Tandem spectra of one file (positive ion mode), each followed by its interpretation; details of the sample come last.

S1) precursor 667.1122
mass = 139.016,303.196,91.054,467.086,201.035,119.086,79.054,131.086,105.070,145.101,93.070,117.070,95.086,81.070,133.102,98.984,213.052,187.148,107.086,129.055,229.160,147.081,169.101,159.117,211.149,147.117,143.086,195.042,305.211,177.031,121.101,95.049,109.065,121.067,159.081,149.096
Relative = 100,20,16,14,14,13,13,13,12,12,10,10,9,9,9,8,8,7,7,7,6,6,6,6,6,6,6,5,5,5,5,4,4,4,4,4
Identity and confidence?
Ranked ion formulas (unconfirmed): C26H28NaO19+ (95% of fragment height). By mass alone: 169.101 C13H13+, 159.117 C12H15+, 147.117 C11H15+, 145.101 C11H13+, 143.086 C11H11+, 133.102 C10H13+, 131.086 C10H11+, 129.055 C6H9O3+, 119.086 C9H11+, 117.070 C9H9+, 107.086 C8H11+, 105.070 C8H9+, 95.086 C7H11+, 93.070 C7H9+, 91.054 C7H7+, 81.070 C6H9+, 79.054 C6H7+. Often a marker: 91.054 (benzyl or tropylium); isomers are possible. It comes off at 551 s.

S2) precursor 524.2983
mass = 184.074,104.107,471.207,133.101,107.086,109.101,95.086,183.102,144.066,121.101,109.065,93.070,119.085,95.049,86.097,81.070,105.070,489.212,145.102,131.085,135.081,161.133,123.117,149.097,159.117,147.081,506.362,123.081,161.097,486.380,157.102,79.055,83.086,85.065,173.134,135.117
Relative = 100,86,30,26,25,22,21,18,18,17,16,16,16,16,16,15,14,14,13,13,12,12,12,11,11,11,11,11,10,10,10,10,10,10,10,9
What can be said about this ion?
Ranked ion formulas (unconfirmed): C24H47NO9P+ (90% of fragment height). By mass alone: 159.117 C12H15+, 157.102 C12H13+, 149.097 C10H13O+, 145.102 C11H13+, 144.066 C6H10NO3+, 135.117 C10H15+, 135.081 C9H11O+, 133.101 C10H13+, 131.085 C10H11+, 123.117 C9H15+, 123.081 C8H11O+, 121.101 C9H13+, 119.085 C9H11+, 109.101 C8H13+, 109.065 C7H9O+, 107.086 C8H11+, 105.070 C8H9+, 104.107 C5H14NO+, 95.086 C7H11+, 95.049 C6H7O+, 93.070 C7H9+, 86.097 C5H12N+, 85.065 C5H9O+, 81.070 C6H9+, 79.055 C6H7+. Often a marker: 104.107 (choline); isomers are possible. It comes off at 634 s.

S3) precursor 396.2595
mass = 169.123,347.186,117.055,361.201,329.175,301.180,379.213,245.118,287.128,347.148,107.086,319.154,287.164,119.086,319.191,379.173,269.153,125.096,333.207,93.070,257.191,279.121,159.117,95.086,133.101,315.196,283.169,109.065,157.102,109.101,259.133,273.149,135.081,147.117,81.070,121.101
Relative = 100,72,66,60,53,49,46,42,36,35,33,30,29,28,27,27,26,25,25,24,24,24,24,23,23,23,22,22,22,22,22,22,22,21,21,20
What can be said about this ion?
Best ion formula, uncertain: C18H38NO8+. The call may need more than this one scan. Some main peaks are unassigned, so the spectrum may be mixed. It comes off at 565 s.

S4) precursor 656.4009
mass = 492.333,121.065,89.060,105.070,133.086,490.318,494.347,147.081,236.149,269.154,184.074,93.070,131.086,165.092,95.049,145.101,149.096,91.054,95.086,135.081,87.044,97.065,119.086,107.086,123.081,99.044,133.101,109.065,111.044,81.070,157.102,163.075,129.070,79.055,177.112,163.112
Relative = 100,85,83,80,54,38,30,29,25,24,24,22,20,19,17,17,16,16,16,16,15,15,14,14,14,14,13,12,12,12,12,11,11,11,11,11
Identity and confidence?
Composition C34H58NO11+; not identified further. This scan alone may not settle the call. It comes off at 574 s.
Peak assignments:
  m/z 79.055 C6H7+
  m/z 81.070 C6H9+
  m/z 87.044 C4H7O2+
  m/z 89.060 C4H9O2+
  m/z 91.054 C7H7+
  m/z 93.070 C7H9+
  m/z 95.049 C6H7O+
  m/z 95.086 C7H11+
  m/z 97.065 C6H9O+
  m/z 99.044 C5H7O2+
  m/z 105.070 C8H9+
  m/z 107.086 C8H11+
  m/z 109.065 C7H9O+
  m/z 111.044 C6H7O2+
  m/z 119.086 C9H11+
  m/z 121.065 C8H9O+
  m/z 123.081 C8H11O+
  m/z 129.070 C10H9+
  m/z 131.086 C10H11+
  m/z 133.086 C6H13O3+
  m/z 133.101 C10H13+
  m/z 135.081 C9H11O+
  m/z 145.101 C11H13+
  m/z 147.081 C10H11O+
  m/z 149.096 C10H13O+
  m/z 157.102 C12H13+
  m/z 163.075 C10H11O2+
  m/z 163.112 C11H15O+
  m/z 165.092 C10H13O2+
  m/z 177.112 C8H17O4+
  m/z 184.074 C9H12O4+•
  m/z 236.149 C10H22NO5+
  m/z 269.154 C18H21O2+
  m/z 490.318 C28H44NO6+
  m/z 492.333 C28H46NO6+
  m/z 494.347 C28H48NO6+

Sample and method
Source given for the study: Ocean Environmental Samples
Acquired on: Q Exactive
Method: Q Exactive
Project: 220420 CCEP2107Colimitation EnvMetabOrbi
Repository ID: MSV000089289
